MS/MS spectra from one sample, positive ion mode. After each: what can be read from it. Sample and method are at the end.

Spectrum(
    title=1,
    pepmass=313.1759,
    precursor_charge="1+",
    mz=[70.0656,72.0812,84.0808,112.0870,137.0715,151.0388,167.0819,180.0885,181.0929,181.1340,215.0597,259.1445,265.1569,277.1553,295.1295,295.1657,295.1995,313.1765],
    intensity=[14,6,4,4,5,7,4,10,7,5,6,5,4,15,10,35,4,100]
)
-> Best ion formula, uncertain: C15H25N2O5+. Observed at 0.5 min.
Peaks: 313.1765 = precursor; 295.1657 = C15H23N2O4+; 277.1553 = C15H21N2O3+; 259.1445 = C15H19N2O2+; 181.1340 = C10H17N2O+; 180.0885 = C9H12N2O2+•; 167.0819 = C8H11N2O2+; 151.0388 = C8H7O3+; 137.0715 = C7H9N2O+; 84.0808 = C5H10N+; 72.0812 = C4H10N+; 70.0656 = C4H8N+

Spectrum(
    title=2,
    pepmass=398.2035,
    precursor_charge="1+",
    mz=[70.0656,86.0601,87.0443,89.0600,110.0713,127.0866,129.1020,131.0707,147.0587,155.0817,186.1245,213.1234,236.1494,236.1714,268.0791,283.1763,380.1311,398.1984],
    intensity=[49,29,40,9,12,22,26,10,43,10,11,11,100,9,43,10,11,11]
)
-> Ion C17H28N5O6+, likely [M+H]+ of C17H27N5O6; structure open. A better scan would help confirm this. Observed at 0.5 min.
Possible structures for C17H27N5O6 [M+H]+ (probability): NC(=O)CCC(N)C(=O)NCC(=O)N1CCCC1C(=O)N1CCCC1C(=O)O (in silico) 0.15; not listed 0.85
Peaks: 283.1763 = C13H23N4O3+; 236.1714 = C8H22N5O3+; 236.1494 = C10H22NO5+; 213.1234 = C10H17N2O3+; 186.1245 = C8H16N3O2+; 155.0817 = C7H11N2O2+; 131.0707 = C6H11O3+; 129.1020 = C6H13N2O+; 127.0866 = C6H11N2O+; 110.0713 = C5H8N3+; 89.0600 = C4H9O2+; 87.0443 = C4H7O2+; 86.0601 = C4H8NO+; 70.0656 = C4H8N+

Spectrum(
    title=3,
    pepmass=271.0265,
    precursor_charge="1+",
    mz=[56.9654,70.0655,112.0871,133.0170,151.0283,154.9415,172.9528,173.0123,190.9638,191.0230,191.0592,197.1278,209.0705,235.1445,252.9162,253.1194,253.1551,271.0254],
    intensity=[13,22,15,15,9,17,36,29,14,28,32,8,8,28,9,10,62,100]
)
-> Losses from the precursor: HPO3 to 191.0592. Low-mass fragments fit 70.0655 C4H8N+. Formula: undetermined. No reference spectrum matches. Observed at 0.5 min.

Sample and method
Organism or sample type: Homo sapiens
Instrument: Q Exactive
Treatment: bacteriophage therapy with antibiotics
Material: saliva swab
Method: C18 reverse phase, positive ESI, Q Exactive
Time: day 24
Clinical group: Staphylococcus aureus device infection
Extract: methanol-water (4:1)
Project: Bacteriophage
Tags: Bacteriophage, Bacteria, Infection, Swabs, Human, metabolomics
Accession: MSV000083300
